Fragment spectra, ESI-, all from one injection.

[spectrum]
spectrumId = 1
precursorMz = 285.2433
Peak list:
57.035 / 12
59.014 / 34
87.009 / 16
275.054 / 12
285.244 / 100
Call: Ion formula probably C17H33O3-. Confidence 0.82. The spectrum may be mixed. RT 2.3 min. Energy setting: 30.

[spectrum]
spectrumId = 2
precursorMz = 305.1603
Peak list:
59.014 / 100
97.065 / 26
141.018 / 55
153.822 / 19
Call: Ion formula probably C14H25O7-. Confidence 0.83. The spectrum may be mixed. RT 2.3 min. Energy setting: 30.

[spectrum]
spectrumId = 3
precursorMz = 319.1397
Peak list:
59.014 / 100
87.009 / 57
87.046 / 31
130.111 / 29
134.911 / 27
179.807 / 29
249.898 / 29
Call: The ion is C14H23O8-. This scan alone may not settle the call. Confidence 0.90. The spectrum may be mixed. RT 2.3 min. Energy setting: 30.

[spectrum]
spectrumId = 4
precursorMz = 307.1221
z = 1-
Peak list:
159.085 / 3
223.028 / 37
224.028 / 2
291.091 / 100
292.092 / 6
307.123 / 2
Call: Formula candidates: C13H23O6S- (score 0.55, explains 83%). If right, neutral C13H24O6S, [M-H]-. Assuming C13H23O6S-: fragment formulas: 291.091 C12H19O6S-, 223.028 C7H11O6S-. RT 2.3 min. Energy setting: 30.

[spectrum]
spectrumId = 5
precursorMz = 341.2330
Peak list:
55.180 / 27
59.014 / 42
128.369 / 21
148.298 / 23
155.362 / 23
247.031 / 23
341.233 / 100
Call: The ion is C19H33O5-. This scan alone may not settle the call. The spectrum may be mixed. RT 2.3 min. Energy setting: 30.

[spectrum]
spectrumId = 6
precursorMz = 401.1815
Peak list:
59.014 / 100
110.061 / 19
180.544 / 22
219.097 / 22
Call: Ion formula probably C19H29O9-. Confidence 0.72. The spectrum may be mixed. RT 2.3 min. Energy setting: 30.

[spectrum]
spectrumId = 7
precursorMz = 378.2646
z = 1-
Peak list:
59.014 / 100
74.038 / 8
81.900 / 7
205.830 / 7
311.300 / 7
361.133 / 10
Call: Ion formula probably C22H36NO4-. This scan alone may not settle the call. Confidence 0.82. RT 2.3 min. Energy setting: 30.

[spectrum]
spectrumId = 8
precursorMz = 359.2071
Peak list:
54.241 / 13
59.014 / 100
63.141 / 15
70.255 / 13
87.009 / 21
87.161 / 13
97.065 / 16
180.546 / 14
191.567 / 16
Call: Fragments: 97.065 C6H9O-, 87.009 C3H3O3-, 59.014 C2H3O2-. The ion is C18H31O7-. Confidence 0.98. The spectrum may be mixed. RT 2.3 min. Energy setting: 30.

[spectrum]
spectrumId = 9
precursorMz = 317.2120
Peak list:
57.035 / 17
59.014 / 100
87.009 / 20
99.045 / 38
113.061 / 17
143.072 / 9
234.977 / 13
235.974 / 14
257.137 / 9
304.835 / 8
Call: Peaks explained: 143.072 C7H11O3-, 113.061 C6H9O2-, 99.045 C5H7O2-, 87.009 C3H3O3-, 59.014 C2H3O2-, 57.035 C3H5O-. Ion formula probably C20H29O3-. Confidence 0.85. The spectrum may be mixed. RT 2.3 min. Energy setting: 30.

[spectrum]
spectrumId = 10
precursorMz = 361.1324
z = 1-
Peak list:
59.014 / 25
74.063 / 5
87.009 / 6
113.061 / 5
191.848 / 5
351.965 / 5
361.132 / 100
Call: Formula candidates: C16H25O7S- (score 0.76, explains 59%). If right, neutral C16H26O7S, [M-H]-. Assuming C16H25O7S-: main product ions: 113.061 C6H9O2-, 87.009 C3H3O3-, 59.014 C2H3O2-. The spectrum may be mixed. RT 2.3 min. Energy setting: 30.

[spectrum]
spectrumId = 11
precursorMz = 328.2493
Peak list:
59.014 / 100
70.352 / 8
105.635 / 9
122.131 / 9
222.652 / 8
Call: Ion formula probably C18H34NO4-. This scan alone may not settle the call. Confidence 0.88. RT 2.3 min. Energy setting: 30.

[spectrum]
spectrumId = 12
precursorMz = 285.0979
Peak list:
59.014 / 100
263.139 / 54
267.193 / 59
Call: Ion formula probably C13H17O7-. The spectrum may be mixed. RT 2.3 min. Energy setting: 30.

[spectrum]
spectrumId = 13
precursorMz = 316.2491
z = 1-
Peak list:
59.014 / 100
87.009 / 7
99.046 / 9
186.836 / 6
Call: The ion is C17H34NO4-. This scan alone may not settle the call. Confidence 0.98. RT 2.3 min. Energy setting: 30.

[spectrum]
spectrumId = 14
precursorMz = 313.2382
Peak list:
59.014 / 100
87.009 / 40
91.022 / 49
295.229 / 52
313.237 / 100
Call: Losses from the precursor: H2O to 295.229. Ion formula probably C18H33O4-. Confidence 0.76. The spectrum may be mixed. RT 2.3 min. Energy setting: 30.

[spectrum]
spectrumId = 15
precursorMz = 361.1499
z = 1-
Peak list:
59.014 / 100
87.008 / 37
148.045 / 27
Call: Peaks explained: 87.008 C3H3O3-, 59.014 C2H3O2-. Ion formula probably C16H25O9-. Confidence 0.89. The spectrum may be mixed. RT 2.3 min. Energy setting: 30.

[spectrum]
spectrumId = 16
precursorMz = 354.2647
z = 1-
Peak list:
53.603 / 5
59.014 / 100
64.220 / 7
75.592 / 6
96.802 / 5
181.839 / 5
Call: The ion is C20H36NO4-. This scan alone may not settle the call. Confidence 0.96. RT 2.3 min. Energy setting: 30.

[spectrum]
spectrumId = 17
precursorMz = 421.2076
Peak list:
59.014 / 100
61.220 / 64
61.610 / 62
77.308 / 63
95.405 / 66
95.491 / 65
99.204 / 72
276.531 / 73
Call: The ion is C19H33O10-. This ion alone may not settle the call. Much of the strong signal is not assigned to this ion. RT 2.3 min. Energy setting: 30.

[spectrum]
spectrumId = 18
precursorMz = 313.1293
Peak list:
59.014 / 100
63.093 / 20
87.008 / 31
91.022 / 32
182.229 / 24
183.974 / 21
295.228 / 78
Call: Ion formula probably C15H21O7-. This scan alone may not settle the call. The spectrum may be mixed. RT 2.3 min. Energy setting: 30.

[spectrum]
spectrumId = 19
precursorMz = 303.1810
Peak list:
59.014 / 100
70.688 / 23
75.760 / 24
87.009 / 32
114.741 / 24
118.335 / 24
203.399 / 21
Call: Fragment formulas: 87.009 C3H3O3-, 59.014 C2H3O2-. Ion formula probably C15H27O6-. Confidence 0.60. The spectrum may be mixed. RT 2.3 min. Energy setting: 30.

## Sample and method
Species: Caenorhabditis elegans
MS platform: Thermo Orbitrap ID-X Tribrid
Medium: NGM plates with OP50, 51 mM NaCl
Material: whole worms (day 1 adults)
Genotype: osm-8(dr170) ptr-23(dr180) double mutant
Method: negative mode lipidomics, C18
Time: day 1 adult
Sample: sample source: C.Elegans tissue
Study: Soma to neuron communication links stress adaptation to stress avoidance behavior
